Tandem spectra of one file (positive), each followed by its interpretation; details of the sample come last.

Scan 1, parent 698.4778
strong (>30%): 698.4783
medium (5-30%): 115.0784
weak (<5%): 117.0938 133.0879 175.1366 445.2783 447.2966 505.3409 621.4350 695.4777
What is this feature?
Ion formula probably C38H69NO8P+. This scan alone may not settle the call. Retention time: 9.2 min.

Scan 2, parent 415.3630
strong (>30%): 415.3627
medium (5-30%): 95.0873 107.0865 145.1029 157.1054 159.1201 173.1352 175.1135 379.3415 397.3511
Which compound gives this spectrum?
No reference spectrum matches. No formula scored well. Mass differences fit H2O to 397.3511, 2 H2O to 379.3415. Low-mass fragments fit 107.0865 C8H11+, 95.0873 C7H11+. Retention time: 9.2 min.

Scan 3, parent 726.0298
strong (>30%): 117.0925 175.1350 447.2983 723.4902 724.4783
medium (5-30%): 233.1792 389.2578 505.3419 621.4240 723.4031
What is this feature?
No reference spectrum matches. No formula scored well. Retention time: 9.2 min.

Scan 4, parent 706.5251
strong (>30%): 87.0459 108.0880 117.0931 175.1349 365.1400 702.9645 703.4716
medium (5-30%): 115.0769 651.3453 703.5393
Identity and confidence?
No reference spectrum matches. No formula scored well. Low-mass fragments fit 117.0931 C6H13O2+, 87.0459 C4H7O2+. Retention time: 9.2 min.

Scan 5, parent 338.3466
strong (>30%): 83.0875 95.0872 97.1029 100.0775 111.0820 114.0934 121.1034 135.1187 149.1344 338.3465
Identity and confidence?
Tentatively the lipid FA 22:1 amide (C22H43NO, [M+H]+). Confidence 0.98. Retention time: 9.2 min.
Fragment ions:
  m/z 83.0875 C6H11+
  m/z 95.0872 C7H11+
  m/z 97.1029 C7H13+
  m/z 100.0775 C5H10NO+
  m/z 111.0820 C7H11O+
  m/z 114.0934 C6H12NO+
  m/z 135.1187 C10H15+
  m/z 149.1344 C11H17+

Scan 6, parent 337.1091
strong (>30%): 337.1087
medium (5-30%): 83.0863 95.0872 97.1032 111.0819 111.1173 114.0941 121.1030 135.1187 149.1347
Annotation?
Ion formula probably C18H18NaO5+. This scan alone may not settle the call. Retention time: 9.3 min.

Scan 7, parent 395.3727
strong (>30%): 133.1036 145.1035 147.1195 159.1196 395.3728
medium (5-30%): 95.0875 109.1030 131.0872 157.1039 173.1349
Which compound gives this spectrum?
Ion formula probably C29H47+. This scan alone may not settle the call. Some main peaks are unassigned, so the spectrum may be mixed. Retention time: 9.3 min.

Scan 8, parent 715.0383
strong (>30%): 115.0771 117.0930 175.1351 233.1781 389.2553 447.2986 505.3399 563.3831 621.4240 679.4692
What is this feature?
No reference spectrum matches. No formula scored well. Low-mass fragments fit 117.0930 C6H13O2+. Retention time: 9.3 min.

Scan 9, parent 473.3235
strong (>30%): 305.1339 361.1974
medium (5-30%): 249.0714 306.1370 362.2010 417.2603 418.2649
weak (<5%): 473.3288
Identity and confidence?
Ion formula probably C29H46O3P+. This scan alone may not settle the call. Confidence 0.76. Retention time: 9.3 min.
Chance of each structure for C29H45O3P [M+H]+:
  18% CC(C)(C)c1ccc(OP(C)(=O)Oc2ccc(C(C)(C)C)cc2C(C)(C)C)c(C(C)(C)C)c1
  10% bis(2,4-ditert-butylphenyl) methyl phosphite, COP(Oc1ccc(C(C)(C)C)cc1C(C)(C)C)Oc1ccc(C(C)(C)C)cc1C(C)(C)C
  8% Cc1cc(C(C)(C)C)c(OP(O)Oc2ccc(C(C)(C)C)cc2C(C)(C)C)c(C(C)(C)C)c1
  64% none of these
Fragment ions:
  m/z 305.1339 C17H22O3P+
  m/z 361.1974 C21H30O3P+
  m/z 417.2603 C25H38O3P+ (C4H8 lost)

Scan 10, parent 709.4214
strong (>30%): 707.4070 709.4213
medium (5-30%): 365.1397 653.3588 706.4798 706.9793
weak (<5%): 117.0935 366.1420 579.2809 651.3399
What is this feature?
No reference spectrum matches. No formula scored well. Mass differences fit C4H8 to 653.3588. Retention time: 9.3 min.

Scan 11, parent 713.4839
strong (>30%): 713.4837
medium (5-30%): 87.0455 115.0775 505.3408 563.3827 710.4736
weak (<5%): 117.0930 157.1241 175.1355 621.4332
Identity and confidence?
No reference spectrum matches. No formula scored well. Low-mass fragments fit 117.0930 C6H13O2+, 115.0775 C6H11O2+, 87.0455 C4H7O2+. Retention time: 9.4 min.

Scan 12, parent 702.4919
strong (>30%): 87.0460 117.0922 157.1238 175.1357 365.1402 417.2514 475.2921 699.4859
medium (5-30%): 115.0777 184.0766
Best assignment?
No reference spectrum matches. Ranked ion formulas (unconfirmed): C41H68NO8+, score 0.11. Low-mass fragments fit 87.0460 C4H7O2+. Retention time: 9.4 min.

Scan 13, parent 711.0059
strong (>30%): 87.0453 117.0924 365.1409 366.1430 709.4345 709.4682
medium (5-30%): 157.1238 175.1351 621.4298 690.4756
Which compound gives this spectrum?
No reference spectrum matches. No formula scored well. Low-mass fragments fit 87.0453 C4H7O2+. Retention time: 9.4 min.

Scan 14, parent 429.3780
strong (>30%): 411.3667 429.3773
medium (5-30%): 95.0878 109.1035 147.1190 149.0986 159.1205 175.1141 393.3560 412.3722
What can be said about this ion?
Composition C29H49O2+; not identified further. This scan alone may not settle the call. Retention time: 9.4 min.

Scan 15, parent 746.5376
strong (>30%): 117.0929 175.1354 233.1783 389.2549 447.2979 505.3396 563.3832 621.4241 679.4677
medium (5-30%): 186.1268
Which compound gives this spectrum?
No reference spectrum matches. No formula scored well. Low-mass fragments fit 117.0929 C6H13O2+. Retention time: 9.4 min.

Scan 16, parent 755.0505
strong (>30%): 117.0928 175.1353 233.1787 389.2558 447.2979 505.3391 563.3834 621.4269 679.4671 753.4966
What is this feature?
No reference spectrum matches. No formula scored well. Low-mass fragments fit 117.0928 C6H13O2+. Retention time: 9.4 min.

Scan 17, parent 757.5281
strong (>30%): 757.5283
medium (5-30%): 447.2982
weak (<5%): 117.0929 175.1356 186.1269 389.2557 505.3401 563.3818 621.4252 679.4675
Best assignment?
Ion formula probably C42H75N2NaO6P+. This ion alone may not settle the call. Confidence 0.85. Retention time: 9.5 min.
Fragment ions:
  m/z 117.0929 C6H13O2+
  m/z 757.5283 precursor

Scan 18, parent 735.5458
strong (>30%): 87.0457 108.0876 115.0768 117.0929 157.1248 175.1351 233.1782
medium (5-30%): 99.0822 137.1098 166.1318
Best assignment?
Ion formula probably C42H76N2O6P+. This scan alone may not settle the call. Confidence 0.85. Retention time: 9.5 min.
Fragment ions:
  m/z 87.0457 C4H7O2+
  m/z 99.0822 C6H11O+
  m/z 115.0768 C6H11O2+
  m/z 117.0929 C6H13O2+

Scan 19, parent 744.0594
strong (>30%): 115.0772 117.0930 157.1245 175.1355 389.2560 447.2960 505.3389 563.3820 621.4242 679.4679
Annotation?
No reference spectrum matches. No formula scored well. Low-mass fragments fit 157.1245 C9H17O2+, 117.0930 C6H13O2+, 115.0772 C6H11O2+. Retention time: 9.5 min.

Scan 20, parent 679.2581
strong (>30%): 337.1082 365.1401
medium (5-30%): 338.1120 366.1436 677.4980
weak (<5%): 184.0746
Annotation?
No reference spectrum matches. Ranked ion formulas (unconfirmed): C33H43O15+, score 0.37. Retention time: 9.5 min.

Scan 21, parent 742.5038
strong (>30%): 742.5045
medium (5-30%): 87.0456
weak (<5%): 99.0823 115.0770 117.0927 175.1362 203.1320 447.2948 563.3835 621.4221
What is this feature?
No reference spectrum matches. No formula scored well. Low-mass fragments fit 99.0823 C6H11O+, 87.0456 C4H7O2+. Retention time: 9.6 min.

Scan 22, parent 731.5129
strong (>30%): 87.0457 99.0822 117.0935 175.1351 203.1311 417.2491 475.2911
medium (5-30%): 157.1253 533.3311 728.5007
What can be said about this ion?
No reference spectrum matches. No formula scored well. Low-mass fragments fit 99.0822 C6H11O+, 87.0457 C4H7O2+. Retention time: 9.6 min.

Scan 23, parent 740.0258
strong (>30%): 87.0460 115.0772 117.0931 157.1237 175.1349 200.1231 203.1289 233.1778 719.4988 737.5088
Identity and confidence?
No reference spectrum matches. No formula scored well. Low-mass fragments fit 117.0931 C6H13O2+, 115.0772 C6H11O2+, 87.0460 C4H7O2+. Retention time: 9.6 min.

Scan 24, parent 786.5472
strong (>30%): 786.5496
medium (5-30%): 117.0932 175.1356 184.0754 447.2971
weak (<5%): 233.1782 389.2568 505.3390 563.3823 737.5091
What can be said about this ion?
Ion formula probably C44H78NNaO7P+. This ion alone may not settle the call. Confidence 0.72. Retention time: 9.6 min.
Fragment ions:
  m/z 505.3390 C28H51NaO4P+
  m/z 786.5496 precursor

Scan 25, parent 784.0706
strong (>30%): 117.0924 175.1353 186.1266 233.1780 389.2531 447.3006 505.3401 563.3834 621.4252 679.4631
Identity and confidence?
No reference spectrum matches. No formula scored well. Retention time: 9.6 min.

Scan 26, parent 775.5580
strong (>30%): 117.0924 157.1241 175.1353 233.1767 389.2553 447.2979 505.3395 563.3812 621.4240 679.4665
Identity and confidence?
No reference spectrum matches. No formula scored well. Retention time: 9.6 min.

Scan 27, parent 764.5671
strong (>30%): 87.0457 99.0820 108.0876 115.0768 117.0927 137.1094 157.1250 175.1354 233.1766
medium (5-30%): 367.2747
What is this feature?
Tentatively the lipid PC O-36:6 (C44H78NO7P, [M+H]+). This scan alone may not settle the call. Confidence 0.57. Retention time: 9.6 min.
Fragment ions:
  m/z 87.0457 C4H7O2+
  m/z 99.0820 C6H11O+
  m/z 115.0768 C6H11O2+
  m/z 117.0927 C6H13O2+
  m/z 233.1766 C12H25O4+

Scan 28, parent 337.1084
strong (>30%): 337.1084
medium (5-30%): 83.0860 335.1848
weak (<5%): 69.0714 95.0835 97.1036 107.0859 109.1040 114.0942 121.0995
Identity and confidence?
Ion formula probably C20H17O5+. Retention time: 9.7 min.

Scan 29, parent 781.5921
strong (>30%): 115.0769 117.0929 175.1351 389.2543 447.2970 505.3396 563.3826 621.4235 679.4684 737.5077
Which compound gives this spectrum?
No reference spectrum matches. No formula scored well. Low-mass fragments fit 117.0929 C6H13O2+. Retention time: 9.7 min.

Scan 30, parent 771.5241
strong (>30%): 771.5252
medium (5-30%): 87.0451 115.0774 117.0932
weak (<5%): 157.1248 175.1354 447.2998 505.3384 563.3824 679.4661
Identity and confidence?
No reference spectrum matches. No formula scored well. Low-mass fragments fit 115.0774 C6H11O2+, 87.0451 C4H7O2+. Retention time: 9.8 min.

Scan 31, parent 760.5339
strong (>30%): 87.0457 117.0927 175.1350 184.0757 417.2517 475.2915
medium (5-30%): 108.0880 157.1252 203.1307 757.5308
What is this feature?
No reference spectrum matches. No formula scored well. Low-mass fragments fit 87.0457 C4H7O2+. Retention time: 9.8 min.

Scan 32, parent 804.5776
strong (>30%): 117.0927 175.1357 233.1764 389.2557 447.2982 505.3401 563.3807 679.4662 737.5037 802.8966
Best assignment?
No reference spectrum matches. No formula scored well. Retention time: 9.8 min.

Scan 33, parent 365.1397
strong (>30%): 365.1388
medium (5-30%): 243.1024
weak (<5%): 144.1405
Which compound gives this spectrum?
Ion formula probably C20H22NaO5+. This scan alone may not settle the call. Confidence 0.86. Retention time: 9.8 min.

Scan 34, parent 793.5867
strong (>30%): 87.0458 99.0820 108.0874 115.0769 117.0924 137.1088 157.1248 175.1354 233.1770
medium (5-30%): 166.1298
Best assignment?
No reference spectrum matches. No formula scored well. Low-mass fragments fit 137.1088 C8H13N2+, 87.0458 C4H7O2+. Retention time: 9.9 min.

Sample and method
Sample origin: Homo sapiens
Acquired on: maXis
Preparation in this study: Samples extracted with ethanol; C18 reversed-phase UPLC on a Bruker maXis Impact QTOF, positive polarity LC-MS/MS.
Clinical group: healthy late preterm infant
Method: C18 RP-UPLC maXis Impact positive mode
Material: oral cavity swab
Keywords: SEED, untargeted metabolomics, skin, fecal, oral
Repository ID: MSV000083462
